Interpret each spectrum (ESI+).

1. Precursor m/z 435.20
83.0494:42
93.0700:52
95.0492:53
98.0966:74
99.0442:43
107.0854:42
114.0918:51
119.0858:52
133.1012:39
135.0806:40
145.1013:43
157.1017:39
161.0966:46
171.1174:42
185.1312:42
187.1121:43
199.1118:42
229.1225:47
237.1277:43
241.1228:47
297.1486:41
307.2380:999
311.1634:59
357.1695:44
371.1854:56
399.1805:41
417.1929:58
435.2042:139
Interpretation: By mass alone: 119.0858 C9H11+, 114.0918 C6H12NO+, 98.0966 C6H12N+, 95.0492 C6H7O+, 93.0700 C7H9+. Eluted at 7.0 min.

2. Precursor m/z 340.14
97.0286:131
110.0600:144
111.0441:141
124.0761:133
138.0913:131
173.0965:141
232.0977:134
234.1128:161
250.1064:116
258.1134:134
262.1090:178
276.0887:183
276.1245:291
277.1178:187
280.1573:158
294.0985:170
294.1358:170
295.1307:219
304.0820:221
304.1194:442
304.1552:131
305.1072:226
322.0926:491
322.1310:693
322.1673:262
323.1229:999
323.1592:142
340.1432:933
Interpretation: By mass alone: 138.0913 C8H12NO+, 124.0761 C7H10NO+, 111.0441 C6H7O2+, 110.0600 C6H8NO+, 97.0286 C5H5O2+. Eluted at 2.7 min.

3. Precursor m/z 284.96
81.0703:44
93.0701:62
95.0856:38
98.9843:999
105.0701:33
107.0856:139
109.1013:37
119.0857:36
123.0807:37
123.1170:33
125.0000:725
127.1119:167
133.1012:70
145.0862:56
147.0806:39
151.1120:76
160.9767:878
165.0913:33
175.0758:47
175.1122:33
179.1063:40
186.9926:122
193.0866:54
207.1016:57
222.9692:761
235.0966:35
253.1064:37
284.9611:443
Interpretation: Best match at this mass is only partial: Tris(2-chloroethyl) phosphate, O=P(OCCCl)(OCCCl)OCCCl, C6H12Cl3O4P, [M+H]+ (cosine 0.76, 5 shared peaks). Eluted at 7.4 min.

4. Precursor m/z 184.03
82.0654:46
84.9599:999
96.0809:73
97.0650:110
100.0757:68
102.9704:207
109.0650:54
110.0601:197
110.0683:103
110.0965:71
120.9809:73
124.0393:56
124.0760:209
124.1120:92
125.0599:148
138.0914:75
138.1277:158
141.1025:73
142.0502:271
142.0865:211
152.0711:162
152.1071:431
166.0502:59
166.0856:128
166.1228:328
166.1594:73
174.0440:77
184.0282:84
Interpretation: By mass alone: 124.0393 C6H6NO2+, 110.0601 C6H8NO+, 109.0650 C7H9O+. Eluted at 1.6 min.

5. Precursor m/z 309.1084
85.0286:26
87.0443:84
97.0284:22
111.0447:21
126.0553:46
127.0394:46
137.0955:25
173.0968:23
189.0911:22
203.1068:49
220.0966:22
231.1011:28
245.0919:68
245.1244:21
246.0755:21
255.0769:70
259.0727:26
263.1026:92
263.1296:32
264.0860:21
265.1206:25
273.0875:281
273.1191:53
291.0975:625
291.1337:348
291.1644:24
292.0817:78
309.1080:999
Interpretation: By mass alone: 127.0394 C6H7O3+, 126.0553 C6H8NO2+, 87.0443 C4H7O2+. Eluted at 1.5 min.

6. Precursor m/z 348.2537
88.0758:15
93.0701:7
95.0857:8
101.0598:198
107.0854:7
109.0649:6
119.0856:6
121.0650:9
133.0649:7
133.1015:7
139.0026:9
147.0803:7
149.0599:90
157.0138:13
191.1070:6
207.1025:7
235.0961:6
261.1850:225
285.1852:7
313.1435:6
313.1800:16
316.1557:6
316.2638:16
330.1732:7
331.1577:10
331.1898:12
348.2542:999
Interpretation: By mass alone: 101.0598 C5H9O2+, 88.0758 C4H10NO+. Eluted at 8.4 min.

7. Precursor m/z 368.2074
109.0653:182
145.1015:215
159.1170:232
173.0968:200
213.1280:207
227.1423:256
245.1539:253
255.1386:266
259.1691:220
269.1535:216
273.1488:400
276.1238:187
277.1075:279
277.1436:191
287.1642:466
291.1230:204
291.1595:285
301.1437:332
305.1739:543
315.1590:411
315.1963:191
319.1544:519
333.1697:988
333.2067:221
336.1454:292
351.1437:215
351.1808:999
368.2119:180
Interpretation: By mass alone: 159.1170 C12H15+, 145.1015 C11H13+, 109.0653 C7H9O+. Eluted at 7.6 min.

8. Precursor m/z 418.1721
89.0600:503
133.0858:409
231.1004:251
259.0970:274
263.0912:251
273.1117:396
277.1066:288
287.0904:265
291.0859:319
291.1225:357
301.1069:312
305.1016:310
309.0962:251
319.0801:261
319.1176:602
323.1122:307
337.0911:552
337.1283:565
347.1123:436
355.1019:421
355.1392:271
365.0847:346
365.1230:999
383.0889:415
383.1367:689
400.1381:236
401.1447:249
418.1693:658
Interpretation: By mass alone: 89.0600 C4H9O2+. Eluted at 3.4 min.

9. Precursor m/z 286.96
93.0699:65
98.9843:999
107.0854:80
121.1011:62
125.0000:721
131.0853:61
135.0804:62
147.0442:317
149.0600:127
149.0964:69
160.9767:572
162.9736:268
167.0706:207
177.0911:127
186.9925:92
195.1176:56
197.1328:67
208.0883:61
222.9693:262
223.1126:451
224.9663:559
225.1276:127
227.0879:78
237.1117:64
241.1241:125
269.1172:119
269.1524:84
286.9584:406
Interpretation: No confident match or formula. Eluted at 7.4 min.

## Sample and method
Source given for the study: environmental samples
Acquired on: Q Exactive
Material: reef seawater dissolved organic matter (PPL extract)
Extract: solid-phase extraction (PPL)
Setting: coral reef, Moorea
Title: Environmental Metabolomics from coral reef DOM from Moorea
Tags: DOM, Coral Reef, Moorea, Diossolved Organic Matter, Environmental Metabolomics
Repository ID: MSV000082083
